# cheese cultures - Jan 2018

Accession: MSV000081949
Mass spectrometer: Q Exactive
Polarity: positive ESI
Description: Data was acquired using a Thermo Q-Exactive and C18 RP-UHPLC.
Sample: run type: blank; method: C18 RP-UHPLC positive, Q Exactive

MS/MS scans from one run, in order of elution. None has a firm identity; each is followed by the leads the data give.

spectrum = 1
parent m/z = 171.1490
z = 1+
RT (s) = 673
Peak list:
(171.1491,1000) C9H19N2O+ (precursor),
(130.1590,283),
(130.0611,70),
(129.9656,22),
(116.9717,56),
(106.9492,24),
(89.0709,880) C3H9N2O+ (C6H10 lost),
(88.9388,18),
(83.0856,126) C6H11+ (C3H8N2O lost),
(72.0446,531) C3H6NO+ (C6H13N lost),
(62.9820,23),
(57.0702,75) C4H9+,
(55.0547,46) C4H7+
$$$$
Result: Tentatively 3-Cyclohexyl-1,1-dimethylurea, CN(C)C(=O)NC1CCCCC1 (C9H18N2O, [M+H]+).
Structure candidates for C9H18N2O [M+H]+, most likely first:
- 3-Cyclohexyl-1,1-dimethylurea, CN(C)C(=O)NC1CCCCC1: 0.54
- other: 0.46

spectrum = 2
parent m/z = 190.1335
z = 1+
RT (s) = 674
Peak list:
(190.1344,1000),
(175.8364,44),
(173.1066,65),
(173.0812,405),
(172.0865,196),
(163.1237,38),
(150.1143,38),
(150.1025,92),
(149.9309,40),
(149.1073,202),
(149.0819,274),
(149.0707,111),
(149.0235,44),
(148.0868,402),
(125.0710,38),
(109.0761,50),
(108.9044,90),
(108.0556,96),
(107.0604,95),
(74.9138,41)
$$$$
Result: Ion formula probably C11H16N3+.

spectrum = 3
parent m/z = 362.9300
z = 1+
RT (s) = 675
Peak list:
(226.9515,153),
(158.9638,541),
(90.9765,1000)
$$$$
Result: Probably not a sample metabolite as such: salt cluster ion, C2H9O10SNa6+.

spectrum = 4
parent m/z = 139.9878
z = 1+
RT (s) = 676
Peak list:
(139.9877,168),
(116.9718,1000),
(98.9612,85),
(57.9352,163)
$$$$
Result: Probably not a sample metabolite as such: nickel adduct ion, NiC4H6N2+.

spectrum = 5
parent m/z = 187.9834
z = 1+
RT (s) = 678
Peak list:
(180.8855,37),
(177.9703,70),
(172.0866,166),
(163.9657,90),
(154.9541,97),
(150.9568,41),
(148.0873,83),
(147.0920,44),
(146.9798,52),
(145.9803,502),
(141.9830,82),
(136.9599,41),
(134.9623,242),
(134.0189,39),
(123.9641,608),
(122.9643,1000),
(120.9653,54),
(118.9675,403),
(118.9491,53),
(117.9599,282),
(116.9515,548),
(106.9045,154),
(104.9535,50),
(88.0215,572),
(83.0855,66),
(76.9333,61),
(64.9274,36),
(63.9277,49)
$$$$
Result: Reads as inorganic or metal-containing ion.

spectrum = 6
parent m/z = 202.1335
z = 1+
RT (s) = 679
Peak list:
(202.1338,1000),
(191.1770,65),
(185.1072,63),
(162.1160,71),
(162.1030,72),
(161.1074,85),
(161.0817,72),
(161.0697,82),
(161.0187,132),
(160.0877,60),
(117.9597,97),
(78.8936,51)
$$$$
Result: Composition C12H16N3+; not identified further. A better scan would help confirm this.

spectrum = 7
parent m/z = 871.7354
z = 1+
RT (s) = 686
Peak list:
(871.7331,184) C53H100NaO7+ (precursor),
(860.4221,36),
(615.4934,173) C37H68NaO5+,
(589.4747,39),
(587.4647,48) C35H64NaO5+,
(551.4958,45),
(361.2715,35),
(323.2552,125) C18H36NaO3+,
(322.2440,152),
(321.2393,1000) C18H34NaO3+,
(294.2112,38),
(293.2088,241) C16H30NaO3+,
(215.7765,37),
(151.1478,44) C11H19+,
(149.1325,46) C11H17+,
(147.1167,38),
(137.1325,37),
(135.1167,155) C10H15+,
(133.1010,49) C10H13+,
(123.1168,188) C9H15+,
(121.1010,172) C9H13+,
(111.1167,135) C8H15+,
(109.1011,480) C8H13+,
(107.0856,129) C8H11+,
(97.1011,311) C7H13+,
(95.0854,749) C7H11+,
(93.0698,117) C7H9+,
(85.1013,329) C6H13+,
(83.0857,375) C6H11+,
(81.0700,662) C6H9+,
(79.0541,54) C6H7+,
(71.0857,606) C5H11+,
(69.0701,434) C5H9+,
(67.0546,332) C5H7+,
(57.0703,748) C4H9+,
(55.0546,160) C4H7+
$$$$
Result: Ion formula probably C53H100NaO7+.

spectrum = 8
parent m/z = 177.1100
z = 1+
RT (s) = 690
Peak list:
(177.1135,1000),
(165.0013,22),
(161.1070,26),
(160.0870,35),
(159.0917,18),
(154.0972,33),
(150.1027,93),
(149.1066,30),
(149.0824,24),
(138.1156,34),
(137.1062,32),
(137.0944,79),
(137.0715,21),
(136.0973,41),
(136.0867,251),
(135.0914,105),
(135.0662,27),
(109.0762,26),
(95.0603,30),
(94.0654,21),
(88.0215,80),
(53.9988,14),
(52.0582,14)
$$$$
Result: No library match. Formula: undetermined. Low-mass fragments fit 109.0762 C6H9N2+, 95.0603 C5H7N2+, 94.0654 C6H8N+.

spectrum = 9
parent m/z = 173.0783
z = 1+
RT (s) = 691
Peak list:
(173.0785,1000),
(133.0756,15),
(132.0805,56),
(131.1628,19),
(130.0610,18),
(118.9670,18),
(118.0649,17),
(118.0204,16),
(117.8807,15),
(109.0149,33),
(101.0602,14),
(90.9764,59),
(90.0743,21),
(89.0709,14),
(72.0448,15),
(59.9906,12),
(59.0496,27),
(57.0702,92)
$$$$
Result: Ion formula probably C6H14NaO4+.

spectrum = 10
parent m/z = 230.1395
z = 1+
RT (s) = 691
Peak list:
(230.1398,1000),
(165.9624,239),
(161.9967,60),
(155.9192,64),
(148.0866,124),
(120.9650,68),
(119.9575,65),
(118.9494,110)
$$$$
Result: Ion formula probably C12H16N5+. A better scan would help confirm this.

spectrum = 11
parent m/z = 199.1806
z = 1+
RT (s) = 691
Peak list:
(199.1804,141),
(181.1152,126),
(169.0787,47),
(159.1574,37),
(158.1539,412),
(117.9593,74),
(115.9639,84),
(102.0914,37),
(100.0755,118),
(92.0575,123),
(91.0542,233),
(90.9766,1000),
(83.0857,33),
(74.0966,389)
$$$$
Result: Ion formula probably C11H23N2O+.

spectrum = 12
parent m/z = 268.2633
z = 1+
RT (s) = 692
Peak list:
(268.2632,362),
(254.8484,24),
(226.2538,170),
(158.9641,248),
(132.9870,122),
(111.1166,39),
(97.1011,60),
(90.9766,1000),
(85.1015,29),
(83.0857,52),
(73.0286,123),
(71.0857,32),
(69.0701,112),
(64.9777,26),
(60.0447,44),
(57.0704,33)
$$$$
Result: Ion formula probably C17H34NO+. A better scan would help confirm this. Some main peaks are unassigned, so the spectrum may be mixed.

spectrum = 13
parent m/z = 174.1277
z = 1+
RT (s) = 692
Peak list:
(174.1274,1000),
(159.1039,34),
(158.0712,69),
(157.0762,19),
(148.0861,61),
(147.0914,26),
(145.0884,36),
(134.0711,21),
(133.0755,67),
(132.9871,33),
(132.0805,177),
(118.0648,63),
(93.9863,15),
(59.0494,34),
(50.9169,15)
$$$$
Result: Tentatively 2,2,4-Trimethyl-1,2-dihydroquinoline, CC1=CC(C)(C)Nc2ccccc21 (C12H15N, [M+H]+).

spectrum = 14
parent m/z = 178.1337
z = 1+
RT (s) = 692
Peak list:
(178.1341,1000) C10H16N3+ (precursor),
(161.1075,72) C10H13N2+ (NH3 lost),
(161.0706,45),
(150.1025,64) C8H12N3+ (C2H4 lost),
(138.1145,34),
(138.1028,29) C7H12N3+ (C3H4 lost),
(138.0915,34),
(138.0662,40),
(137.1073,205) C8H13N2+ (C2H3N lost),
(137.0812,38),
(137.0707,68),
(136.0871,218) C7H10N3+ (C3H6 lost),
(135.0911,107) C8H11N2+ (C2H5N lost),
(109.0763,45) C6H9N2+ (C4H7N lost),
(105.0694,33) C8H9+ (C2H7N3 lost),
(97.0761,43) C5H9N2+ (C5H7N lost),
(96.0808,38) C6H10N+ (C4H6N2 lost),
(95.0601,59) C5H7N2+ (C5H9N lost),
(88.0215,185),
(84.9600,32),
(75.9629,29),
(62.0595,25)
$$$$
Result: Ion formula probably C10H16N3+.

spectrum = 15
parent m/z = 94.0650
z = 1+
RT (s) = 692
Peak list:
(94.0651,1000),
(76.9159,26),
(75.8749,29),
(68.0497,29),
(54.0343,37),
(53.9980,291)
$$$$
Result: Ion formula probably C6H8N+.

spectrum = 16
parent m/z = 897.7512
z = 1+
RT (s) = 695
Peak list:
(897.7435,182) C55H102NaO7+ (precursor),
(641.5175,47),
(616.4948,42),
(615.4902,67),
(503.1058,39),
(339.2932,47),
(322.2422,82),
(321.2402,1000) C18H34NaO3+,
(293.2078,143) C16H30NaO3+,
(188.0328,41),
(163.1482,42) C12H19+,
(161.1326,44) C12H17+,
(149.1324,43) C11H17+,
(137.1325,57) C10H17+,
(135.1168,141) C10H15+,
(133.1014,40) C10H13+,
(123.1168,150) C9H15+,
(121.1011,183) C9H13+,
(111.1166,51) C8H15+,
(110.1050,38),
(109.1013,347) C8H13+,
(107.0853,82) C8H11+,
(104.0960,34),
(97.1010,239) C7H13+,
(95.0855,741) C7H11+,
(93.0700,151) C7H9+,
(85.1010,148) C6H13+,
(83.0854,258) C6H11+,
(81.0699,583) C6H9+,
(79.0542,86) C6H7+,
(71.0857,241) C5H11+,
(69.0701,385) C5H9+,
(67.0546,359) C5H7+,
(59.8955,41),
(57.0704,359) C4H9+,
(55.0548,44) C4H7+
$$$$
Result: Ion formula probably C55H102NaO7+.
